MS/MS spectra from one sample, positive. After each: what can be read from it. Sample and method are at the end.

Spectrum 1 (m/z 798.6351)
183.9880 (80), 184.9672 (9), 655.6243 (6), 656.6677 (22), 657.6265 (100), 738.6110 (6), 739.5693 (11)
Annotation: Best ion formula, uncertain: C46H89NO7P+. This scan alone may not settle the call. Observed at 3583 s.

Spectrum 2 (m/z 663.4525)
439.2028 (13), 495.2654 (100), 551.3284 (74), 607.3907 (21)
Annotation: Likely Tris(2,4-di-tert-butylphenyl)phosphate, CC(C)(C)c1ccc(OP(=O)(Oc2ccc(C(C)(C)C)cc2C(C)(C)C)Oc2ccc(C(C)(C)C)cc2C(C)(C)C)c(C(C)(C)C)c1 or a close isomer (C42H63O4P, [M+H]+). Class: Organic phosphoric acids and derivatives. Estimated probability 0.75. Observed at 3583 s.
Peak formulas, by exact mass: m/z 439.2028 C26H32O4P+; m/z 495.2654 C30H40O4P+; m/z 551.3284 C34H48O4P+; m/z 607.3907 C38H56O4P+ (loss of C4H8)
Candidates for C42H63O4P [M+H]+, with the chance of each: 40% Tris(2,4-di-tert-butylphenyl)phosphate, CC(C)(C)c1ccc(OP(=O)(Oc2ccc(C(C)(C)C)cc2C(C)(C)C)Oc2ccc(C(C)(C)C)cc2C(C)(C)C)c(C(C)(C)C)c1; 4% tris(3,5-ditert-butylphenyl) phosphate, CC(C)(C)c1cc(OP(=O)(Oc2cc(C(C)(C)C)cc(C(C)(C)C)c2)Oc2cc(C(C)(C)C)cc(C(C)(C)C)c2)cc(C(C)(C)C)c1; 56% something else

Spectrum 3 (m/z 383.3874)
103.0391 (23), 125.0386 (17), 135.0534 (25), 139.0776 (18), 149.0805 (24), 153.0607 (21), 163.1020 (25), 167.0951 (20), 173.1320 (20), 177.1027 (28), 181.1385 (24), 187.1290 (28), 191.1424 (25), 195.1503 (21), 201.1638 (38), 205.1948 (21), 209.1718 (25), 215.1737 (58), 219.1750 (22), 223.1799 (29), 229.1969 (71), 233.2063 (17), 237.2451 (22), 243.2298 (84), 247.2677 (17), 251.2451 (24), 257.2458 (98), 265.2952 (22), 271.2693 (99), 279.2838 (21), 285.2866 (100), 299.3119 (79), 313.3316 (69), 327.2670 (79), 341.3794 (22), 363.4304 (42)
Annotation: Best ion formula, uncertain: C25H51O2+. Some main peaks are unassigned, so the spectrum may be mixed. Observed at 3586 s.

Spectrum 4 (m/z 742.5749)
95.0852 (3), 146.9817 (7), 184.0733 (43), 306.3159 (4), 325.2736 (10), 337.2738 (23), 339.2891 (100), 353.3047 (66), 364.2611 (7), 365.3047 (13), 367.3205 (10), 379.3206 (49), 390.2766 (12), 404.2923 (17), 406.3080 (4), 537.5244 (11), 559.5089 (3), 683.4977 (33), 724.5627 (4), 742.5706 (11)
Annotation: Best ion formula, uncertain: C42H81NO7P+. Observed at 3588 s.
Peak formulas, by exact mass: m/z 184.0733 C5H15NO4P+; m/z 325.2736 C20H37O3+; m/z 337.2738 C21H37O3+; m/z 339.2891 C21H39O3+; m/z 353.3047 C22H41O3+; m/z 364.2611 C18H39NO4P+; m/z 365.3047 C23H41O3+; m/z 367.3205 C23H43O3+; m/z 379.3206 C24H43O3+; m/z 390.2766 C20H41NO4P+; m/z 404.2923 C21H43NO4P+; m/z 537.5244 C35H69O3+; m/z 683.4977 C39H72O7P+ (loss of C3H9N); m/z 742.5706 C42H81NO7P+ (precursor)

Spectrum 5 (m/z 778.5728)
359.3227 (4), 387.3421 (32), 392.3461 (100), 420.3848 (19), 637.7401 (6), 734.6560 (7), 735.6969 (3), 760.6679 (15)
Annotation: The ion is C45H81NO7P+. This scan alone may not settle the call. Observed at 3591 s.

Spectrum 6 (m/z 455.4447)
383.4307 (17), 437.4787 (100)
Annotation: Best ion formula, uncertain: C29H59O3+. This scan alone may not settle the call. Some main peaks are unassigned, so the spectrum may be mixed. Observed at 3593 s.

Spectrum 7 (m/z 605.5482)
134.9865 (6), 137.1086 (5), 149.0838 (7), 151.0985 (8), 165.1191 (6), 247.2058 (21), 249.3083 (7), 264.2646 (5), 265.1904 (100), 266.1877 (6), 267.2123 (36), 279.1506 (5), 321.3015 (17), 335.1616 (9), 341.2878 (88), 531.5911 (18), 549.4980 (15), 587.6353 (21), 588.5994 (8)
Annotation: Best ion formula, uncertain: C39H73O4+. This scan alone may not settle the call. Observed at 3597 s.

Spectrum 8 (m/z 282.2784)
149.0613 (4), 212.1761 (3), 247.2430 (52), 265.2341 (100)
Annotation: The ion is C18H36NO+. This scan alone may not settle the call. Some main peaks are unassigned, so the spectrum may be mixed. Observed at 3603 s.

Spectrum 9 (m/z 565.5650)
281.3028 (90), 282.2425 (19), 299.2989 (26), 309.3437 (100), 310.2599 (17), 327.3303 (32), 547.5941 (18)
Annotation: The ion is C36H73N2O2+. This scan alone may not settle the call. Some main peaks are unassigned, so the spectrum may be mixed. Observed at 3616 s.

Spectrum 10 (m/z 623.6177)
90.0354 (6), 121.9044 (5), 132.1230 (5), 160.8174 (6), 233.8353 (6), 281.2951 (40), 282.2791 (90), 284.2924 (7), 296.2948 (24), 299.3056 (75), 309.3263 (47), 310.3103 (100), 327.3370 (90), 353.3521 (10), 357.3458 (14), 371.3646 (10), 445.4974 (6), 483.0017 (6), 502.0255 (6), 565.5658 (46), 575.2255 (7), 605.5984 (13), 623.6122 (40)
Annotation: Best ion formula, uncertain: C38H79N4O2+. This scan alone may not settle the call. Estimated probability 0.70. Observed at 3616 s.
Peak formulas, by exact mass: m/z 281.2951 C18H37N2+; m/z 282.2791 C18H36NO+; m/z 296.2948 C19H38NO+; m/z 299.3056 C18H39N2O+; m/z 309.3263 C20H41N2+; m/z 310.3103 C20H40NO+; m/z 327.3370 C20H43N2O+; m/z 353.3521 C22H45N2O+; m/z 357.3458 C21H45N2O2+; m/z 565.5658 C36H73N2O2+ (loss of C2H6N2); m/z 623.6122 C38H79N4O2+ (precursor)
Candidates for C38H78N4O2 [M+H]+, with the chance of each: 27% CCCCCCCCCCCCCCCC(=O)NCCNCCNCCNC(=O)CCCCCCCCCCCCCCC; 73% something else

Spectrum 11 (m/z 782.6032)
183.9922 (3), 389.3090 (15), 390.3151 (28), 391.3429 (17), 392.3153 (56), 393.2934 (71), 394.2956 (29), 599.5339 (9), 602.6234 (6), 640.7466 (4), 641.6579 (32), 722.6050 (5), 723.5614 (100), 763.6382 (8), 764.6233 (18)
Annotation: Best ion formula, uncertain: C45H85NO7P+. This scan alone may not settle the call. Observed at 3618 s.

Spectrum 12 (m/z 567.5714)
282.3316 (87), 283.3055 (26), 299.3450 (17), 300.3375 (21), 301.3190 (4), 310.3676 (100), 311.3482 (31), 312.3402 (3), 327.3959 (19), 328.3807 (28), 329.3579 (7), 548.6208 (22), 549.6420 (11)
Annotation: Best ion formula, uncertain: C36H73N2O2+. What was isolated is the M+2 isotope of that ion. Observed at 3624 s.

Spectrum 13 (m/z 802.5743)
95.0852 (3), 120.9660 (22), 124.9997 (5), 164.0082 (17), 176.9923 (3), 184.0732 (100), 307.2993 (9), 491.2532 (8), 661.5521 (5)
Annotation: Best ion formula, uncertain: C45H82NNaO7P+. This scan alone may not settle the call. Estimated probability 0.60. Observed at 3625 s.
Peak formulas, by exact mass: m/z 164.0082 C2H8NNaO4P+; m/z 307.2993 C21H39O+; m/z 491.2532 C25H41NaO6P+; m/z 661.5521 C43H74NaO3+

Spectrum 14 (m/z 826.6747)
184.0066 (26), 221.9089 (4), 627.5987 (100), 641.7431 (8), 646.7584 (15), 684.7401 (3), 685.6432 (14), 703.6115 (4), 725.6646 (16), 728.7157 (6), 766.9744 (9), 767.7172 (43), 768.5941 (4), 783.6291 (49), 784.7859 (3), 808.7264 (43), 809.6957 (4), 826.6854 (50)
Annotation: Best ion formula, uncertain: C48H92NO9+. This scan alone may not settle the call. Observed at 3629 s.

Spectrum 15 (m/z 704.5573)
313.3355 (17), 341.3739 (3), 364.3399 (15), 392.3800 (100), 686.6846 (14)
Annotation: Best ion formula, uncertain: C39H79NO7P+. This scan alone may not settle the call. Observed at 3631 s.

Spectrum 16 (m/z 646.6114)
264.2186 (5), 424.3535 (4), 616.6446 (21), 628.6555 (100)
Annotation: The ion is C42H80NO3+. This scan alone may not settle the call. Some main peaks are unassigned, so the spectrum may be mixed. Observed at 3634 s.

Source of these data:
Source: Homo sapiens
Acquired on: LTQ Orbitrap Velos
Study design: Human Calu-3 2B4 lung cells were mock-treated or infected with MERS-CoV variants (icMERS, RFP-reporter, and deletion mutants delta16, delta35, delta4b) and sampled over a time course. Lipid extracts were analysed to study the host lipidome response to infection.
Treatment: MERS-CoV delta4b mutant infection
Material: Calu-3 2B4 cells
Time: 3 hours
Method: lipidomics, positive mode
Study: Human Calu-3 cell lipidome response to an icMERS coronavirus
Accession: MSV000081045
